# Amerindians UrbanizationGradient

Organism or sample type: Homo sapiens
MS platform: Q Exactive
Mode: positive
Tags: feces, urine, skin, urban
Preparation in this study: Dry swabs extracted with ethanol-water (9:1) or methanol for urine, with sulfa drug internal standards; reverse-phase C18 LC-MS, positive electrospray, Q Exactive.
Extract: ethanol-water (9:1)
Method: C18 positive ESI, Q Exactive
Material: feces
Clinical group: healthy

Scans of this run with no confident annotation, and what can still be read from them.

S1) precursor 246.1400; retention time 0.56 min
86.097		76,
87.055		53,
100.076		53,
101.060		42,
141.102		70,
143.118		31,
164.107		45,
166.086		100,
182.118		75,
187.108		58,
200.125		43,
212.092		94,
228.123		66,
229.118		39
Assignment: Low-mass fragments fit 87.055 C3H7N2O+. Formula: undetermined. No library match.

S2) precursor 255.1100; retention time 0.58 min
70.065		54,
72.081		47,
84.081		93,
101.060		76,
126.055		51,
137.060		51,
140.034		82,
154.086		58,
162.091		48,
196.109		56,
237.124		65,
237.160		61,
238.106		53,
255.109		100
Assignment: Likely formula C10H20N2O3 ([M+K]+, ion C10H20KN2O3+). This ion alone may not settle the call.
Peak assignments: 70.065 = C4H8N+ | 72.081 = C4H10N+ | 84.081 = C5H10N+ | 101.060 = C5H9O2+ | 126.055 = C6H8NO2+ | 137.060 = C8H9O2+ | 154.086 = C8H12NO2+ | 162.091 = C10H12NO+ | 196.109 = C9H19KNO+ | 255.109 = C10H20KN2O3+ (precursor)

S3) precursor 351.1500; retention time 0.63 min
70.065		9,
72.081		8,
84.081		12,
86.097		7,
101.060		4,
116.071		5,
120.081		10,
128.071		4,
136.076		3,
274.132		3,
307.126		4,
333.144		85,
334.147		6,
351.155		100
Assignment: Low-mass fragments fit 120.081 C8H10N+, 116.071 C5H10NO2+, 86.097 C5H12N+, 84.081 C5H10N+, 72.081 C4H10N+, 70.065 C4H8N+. Formula: undetermined. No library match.

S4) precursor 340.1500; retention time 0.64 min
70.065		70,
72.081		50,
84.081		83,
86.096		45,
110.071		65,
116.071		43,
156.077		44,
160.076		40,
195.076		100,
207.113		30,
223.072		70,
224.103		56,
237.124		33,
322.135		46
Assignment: Likely formula C13H23N3O6 ([M+Na]+, ion C13H23N3NaO6+). This ion alone may not settle the call.
Peak assignments: 70.065 = C4H8N+ | 72.081 = C4H10N+ | 84.081 = C5H10N+ | 86.096 = C5H12N+ | 110.071 = C5H8N3+ | 116.071 = C5H10NO2+ | 156.077 = C6H10N3O2+ | 160.076 = C10H10NO+ | 195.076 = C9H11N2O3+ | 207.113 = C11H15N2O2+ | 223.072 = C10H11N2O4+ | 224.103 = C10H14N3O3+ | 237.124 = C12H17N2O3+ | 322.135 = C13H21N3NaO5+

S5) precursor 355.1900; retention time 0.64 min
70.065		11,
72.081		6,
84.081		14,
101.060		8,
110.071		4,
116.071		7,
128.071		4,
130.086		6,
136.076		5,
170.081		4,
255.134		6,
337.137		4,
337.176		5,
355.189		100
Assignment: Low-mass fragments fit 116.071 C5H10NO2+, 84.081 C5H10N+, 72.081 C4H10N+, 70.065 C4H8N+. Possible markers: 84.081 (lysine or pipecolate immonium), 70.065 (proline immonium). Tentative formulas, best first: C14H31N2O6S+, score 0.10. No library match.

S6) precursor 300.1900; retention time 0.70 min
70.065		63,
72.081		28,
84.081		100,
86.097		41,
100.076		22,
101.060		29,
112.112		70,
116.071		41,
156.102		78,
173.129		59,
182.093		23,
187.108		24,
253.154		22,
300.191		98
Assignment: Low-mass fragments fit 116.071 C5H10NO2+, 112.112 C7H14N+, 86.097 C5H12N+, 84.081 C5H10N+, 72.081 C4H10N+, 70.065 C4H8N+. Possible markers: 86.097 (leucine or isoleucine immonium), 84.081 (lysine or pipecolate immonium), 70.065 (proline immonium). Formula: undetermined. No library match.

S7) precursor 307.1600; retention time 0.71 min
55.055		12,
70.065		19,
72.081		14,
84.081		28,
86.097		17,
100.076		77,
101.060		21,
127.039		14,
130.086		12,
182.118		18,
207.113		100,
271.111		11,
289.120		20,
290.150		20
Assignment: Low-mass fragments fit 86.097 C5H12N+, 84.081 C5H10N+, 72.081 C4H10N+, 70.065 C4H8N+, 55.055 C4H7+. Possible markers: 86.097 (leucine or isoleucine immonium), 84.081 (lysine or pipecolate immonium), 70.065 (proline immonium). Formula: undetermined. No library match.

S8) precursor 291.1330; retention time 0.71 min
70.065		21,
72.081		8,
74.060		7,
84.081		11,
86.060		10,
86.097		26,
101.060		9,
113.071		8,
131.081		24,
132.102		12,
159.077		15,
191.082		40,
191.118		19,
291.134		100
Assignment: Tentative composition C15H19N2O4+.
Peak assignments: 70.065 = C4H8N+ | 72.081 = C4H10N+ | 74.060 = C3H8NO+ | 84.081 = C5H10N+ | 86.060 = C4H8NO+ | 86.097 = C5H12N+ | 101.060 = C5H9O2+ | 113.071 = C5H9N2O+ | 131.081 = C5H11N2O2+ | 132.102 = C6H14NO2+ | 159.077 = C6H11N2O3+ | 191.082 = C10H11N2O2+ | 191.118 = C11H15N2O+ | 291.134 = C15H19N2O4+ (precursor)

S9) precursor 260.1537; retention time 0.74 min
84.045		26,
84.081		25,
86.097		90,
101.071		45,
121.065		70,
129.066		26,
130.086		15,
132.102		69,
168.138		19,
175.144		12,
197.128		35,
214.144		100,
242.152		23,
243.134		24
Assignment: Low-mass fragments fit 101.071 C4H9N2O+, 86.097 C5H12N+, 84.081 C5H10N+, 84.045 C4H6NO+. Possible markers: 86.097 (leucine or isoleucine immonium), 84.081 (lysine or pipecolate immonium), 84.045 (glutamate or glutamine fragment). Formula: undetermined. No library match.

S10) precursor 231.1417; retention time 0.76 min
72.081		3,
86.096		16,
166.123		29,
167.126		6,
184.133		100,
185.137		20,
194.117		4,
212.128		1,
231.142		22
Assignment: Likely formula C11H19NO4 ([M+H]+, ion C11H20NO4+). What was isolated is the M+1 isotope of that ion.

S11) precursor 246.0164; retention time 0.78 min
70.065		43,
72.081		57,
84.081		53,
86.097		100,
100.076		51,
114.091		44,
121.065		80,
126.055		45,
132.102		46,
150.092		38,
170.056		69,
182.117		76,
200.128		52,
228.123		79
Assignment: Low-mass fragments fit 70.065 C4H8N+. Possible markers: 70.065 (proline immonium). Formula: undetermined. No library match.

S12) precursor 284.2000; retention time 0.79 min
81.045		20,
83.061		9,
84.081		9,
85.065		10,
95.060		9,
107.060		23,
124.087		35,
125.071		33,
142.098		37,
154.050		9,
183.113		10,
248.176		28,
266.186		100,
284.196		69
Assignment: Low-mass fragments fit 84.081 C5H10N+, 83.061 C4H7N2+, 81.045 C4H5N2+. Formula: undetermined. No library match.

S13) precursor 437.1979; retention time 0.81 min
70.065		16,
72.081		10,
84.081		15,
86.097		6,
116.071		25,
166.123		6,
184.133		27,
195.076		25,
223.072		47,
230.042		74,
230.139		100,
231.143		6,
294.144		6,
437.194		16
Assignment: Low-mass fragments fit 116.071 C5H10NO2+, 86.097 C5H12N+, 84.081 C5H10N+, 72.081 C4H10N+, 70.065 C4H8N+. Possible markers: 84.081 (lysine or pipecolate immonium), 70.065 (proline immonium). Formula: undetermined. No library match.

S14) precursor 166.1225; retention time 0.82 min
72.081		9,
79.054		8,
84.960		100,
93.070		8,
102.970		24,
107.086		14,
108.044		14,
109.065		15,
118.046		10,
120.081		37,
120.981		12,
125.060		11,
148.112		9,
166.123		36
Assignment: Composition C10H16NO+; not identified further. Some main peaks are unassigned, so the spectrum may be mixed.

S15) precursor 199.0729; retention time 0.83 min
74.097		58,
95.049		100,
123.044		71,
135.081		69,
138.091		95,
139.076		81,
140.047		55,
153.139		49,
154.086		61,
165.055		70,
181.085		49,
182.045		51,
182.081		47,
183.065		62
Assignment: Formula: undetermined. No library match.

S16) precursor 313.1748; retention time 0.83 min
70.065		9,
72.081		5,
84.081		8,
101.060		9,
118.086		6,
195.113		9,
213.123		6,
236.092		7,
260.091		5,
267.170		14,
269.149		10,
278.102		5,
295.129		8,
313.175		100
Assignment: Neutral losses: CH2O2 to 267.170. Tentative formulas, best first: C15H25N2O5+, score 0.88. Top candidate: [M+H]+ of C15H24N2O5. Assuming C15H25N2O5+: main product ions: 269.149 C13H21N2O4+, 267.170 C14H23N2O3+, 236.092 C12H14NO4+, 213.123 C10H17N2O3+, 195.113 C10H15N2O2+, 118.086 C5H12NO2+, 101.060 C5H9O2+, 84.081 C5H10N+, 72.081 C4H10N+, 70.065 C4H8N+. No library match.

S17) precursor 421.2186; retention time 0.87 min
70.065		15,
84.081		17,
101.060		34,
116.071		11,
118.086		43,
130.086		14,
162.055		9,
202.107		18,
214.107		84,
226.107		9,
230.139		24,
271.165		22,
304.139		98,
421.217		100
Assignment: Low-mass fragments fit 118.086 C5H12NO2+, 116.071 C5H10NO2+, 84.081 C5H10N+, 70.065 C4H8N+. Possible markers: 84.081 (lysine or pipecolate immonium), 70.065 (proline immonium). Tentative formulas, best first: C18H33N2O9+, score 0.09. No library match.

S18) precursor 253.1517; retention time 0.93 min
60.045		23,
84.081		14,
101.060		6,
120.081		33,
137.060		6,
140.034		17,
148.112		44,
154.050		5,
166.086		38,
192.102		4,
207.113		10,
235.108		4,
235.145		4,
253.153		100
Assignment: Likely formula C11H22N2O3 ([M+Na]+, ion C11H22N2NaO3+).
Peak assignments: 60.045 = C2H6NO+ | 84.081 = C5H10N+ | 101.060 = C5H9O2+ | 120.081 = C8H10N+ | 137.060 = C8H9O2+ | 148.112 = C10H14N+ | 166.086 = C9H12NO2+ | 253.153 = C11H22N2NaO3+ (precursor)
Structure candidates for C11H22N2O3 [M+Na]+, most likely first: ValylIsoleucine, CCC(C)C(NC(=O)C(N)C(C)C)C(=O)O, p=4% | Valylleucine, CC(C)CC(NC(=O)C(N)C(C)C)C(=O)O, p=4% | H-Ile-Val-OH, CCC(C)C(N)C(=O)NC(C(=O)O)C(C)C, p=3% | Leucylvaline, CC(C)CC(N)C(=O)NC(C(=O)O)C(C)C, p=3% | not listed, p=86%

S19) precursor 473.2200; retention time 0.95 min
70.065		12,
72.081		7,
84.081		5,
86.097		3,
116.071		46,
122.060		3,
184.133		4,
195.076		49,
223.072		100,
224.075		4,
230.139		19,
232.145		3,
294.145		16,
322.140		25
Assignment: Low-mass fragments fit 116.071 C5H10NO2+, 72.081 C4H10N+, 70.065 C4H8N+. Formula: undetermined. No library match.

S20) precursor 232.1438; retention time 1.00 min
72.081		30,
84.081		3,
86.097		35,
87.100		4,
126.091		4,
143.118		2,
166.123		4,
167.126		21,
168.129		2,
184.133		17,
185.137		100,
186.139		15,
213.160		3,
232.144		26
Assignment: Low-mass fragments fit 86.097 C5H12N+, 72.081 C4H10N+. Possible markers: 86.097 (leucine or isoleucine immonium). Formula: undetermined. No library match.

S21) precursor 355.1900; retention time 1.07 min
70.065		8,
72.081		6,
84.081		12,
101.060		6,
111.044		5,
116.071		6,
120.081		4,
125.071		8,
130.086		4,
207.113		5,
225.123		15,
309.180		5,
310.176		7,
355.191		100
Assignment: Low-mass fragments fit 120.081 C8H10N+, 116.071 C5H10NO2+, 84.081 C5H10N+, 72.081 C4H10N+, 70.065 C4H8N+. Possible markers: 120.081 (phenylalanine immonium), 84.081 (lysine or pipecolate immonium), 70.065 (proline immonium). Tentative formulas, best first: C14H31N2O6S+, score 0.09. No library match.

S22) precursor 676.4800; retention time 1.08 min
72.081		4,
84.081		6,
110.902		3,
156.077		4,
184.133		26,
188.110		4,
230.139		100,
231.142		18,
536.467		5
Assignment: Low-mass fragments fit 84.081 C5H10N+. Tentative formulas, best first: C36H70NO8S+, score 0.28. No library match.

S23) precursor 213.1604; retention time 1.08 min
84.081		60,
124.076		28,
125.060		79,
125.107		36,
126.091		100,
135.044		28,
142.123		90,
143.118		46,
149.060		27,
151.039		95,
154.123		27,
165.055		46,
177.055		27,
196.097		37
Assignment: Tentative composition C11H21N2O2+.
Peak assignments: 84.081 = C5H10N+ | 124.076 = C7H10NO+ | 125.060 = C7H9O2+ | 125.107 = C7H13N2+ | 126.091 = C7H12NO+ | 142.123 = C8H16NO+ | 143.118 = C7H15N2O+ | 154.123 = C9H16NO+

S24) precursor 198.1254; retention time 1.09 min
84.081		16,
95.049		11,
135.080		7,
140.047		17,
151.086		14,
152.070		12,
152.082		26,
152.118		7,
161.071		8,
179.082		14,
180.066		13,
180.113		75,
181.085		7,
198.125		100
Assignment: Low-mass fragments fit 84.081 C5H10N+. Possible markers: 84.081 (lysine or pipecolate immonium). Formula: undetermined. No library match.

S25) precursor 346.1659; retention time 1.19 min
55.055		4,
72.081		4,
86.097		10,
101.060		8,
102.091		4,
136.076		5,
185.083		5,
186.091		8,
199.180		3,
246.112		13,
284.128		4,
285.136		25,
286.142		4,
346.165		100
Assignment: Low-mass fragments fit 86.097 C5H12N+, 72.081 C4H10N+, 55.055 C4H7+. Possible markers: 86.097 (leucine or isoleucine immonium). Tentative formulas, best first: C19H24NO5+, score 0.36. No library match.

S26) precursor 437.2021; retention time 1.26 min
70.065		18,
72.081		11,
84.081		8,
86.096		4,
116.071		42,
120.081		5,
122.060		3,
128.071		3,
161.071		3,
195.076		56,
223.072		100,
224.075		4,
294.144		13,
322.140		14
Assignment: Tentative composition C20H29N4O7+.
Peak assignments: 70.065 = C4H8N+ | 72.081 = C4H10N+ | 84.081 = C5H10N+ | 116.071 = C5H10NO2+ | 120.081 = C8H10N+ | 195.076 = C9H11N2O3+ | 223.072 = C10H11N2O4+ | 294.144 = C14H20N3O4+ | 322.140 = C15H20N3O5+

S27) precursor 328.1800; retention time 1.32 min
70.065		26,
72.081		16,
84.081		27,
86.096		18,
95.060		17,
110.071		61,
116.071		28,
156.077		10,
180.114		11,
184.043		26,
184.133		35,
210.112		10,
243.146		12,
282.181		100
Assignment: Low-mass fragments fit 116.071 C5H10NO2+, 95.060 C5H7N2+, 86.096 C5H12N+, 84.081 C5H10N+, 72.081 C4H10N+, 70.065 C4H8N+. Possible markers: 86.096 (leucine or isoleucine immonium), 84.081 (lysine or pipecolate immonium), 70.065 (proline immonium). Formula: undetermined. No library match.

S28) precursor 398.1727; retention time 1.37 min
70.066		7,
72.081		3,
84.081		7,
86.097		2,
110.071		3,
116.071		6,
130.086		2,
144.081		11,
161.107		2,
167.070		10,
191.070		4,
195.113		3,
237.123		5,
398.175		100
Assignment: Low-mass fragments fit 161.107 C10H13N2+, 144.081 C10H10N+, 116.071 C5H10NO2+, 86.097 C5H12N+, 84.081 C5H10N+, 72.081 C4H10N+, 70.066 C4H8N+. Possible markers: 86.097 (leucine or isoleucine immonium), 84.081 (lysine or pipecolate immonium), 70.066 (proline immonium). Formula: undetermined. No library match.

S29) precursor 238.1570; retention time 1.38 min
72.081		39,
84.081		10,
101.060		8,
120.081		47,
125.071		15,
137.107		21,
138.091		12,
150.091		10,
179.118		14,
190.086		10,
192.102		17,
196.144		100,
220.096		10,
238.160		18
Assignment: Likely formula C12H19N3O2 ([M+H]+, ion C12H20N3O2+).
Peak assignments: 72.081 = C4H10N+ | 84.081 = C5H10N+ | 101.060 = C5H9O2+ | 120.081 = C8H10N+ | 125.071 = C6H9N2O+ | 137.107 = C8H13N2+ | 138.091 = C8H12NO+ | 150.091 = C9H12NO+ | 179.118 = C10H15N2O+ | 192.102 = C11H14NO2+ | 196.144 = C10H18N3O+
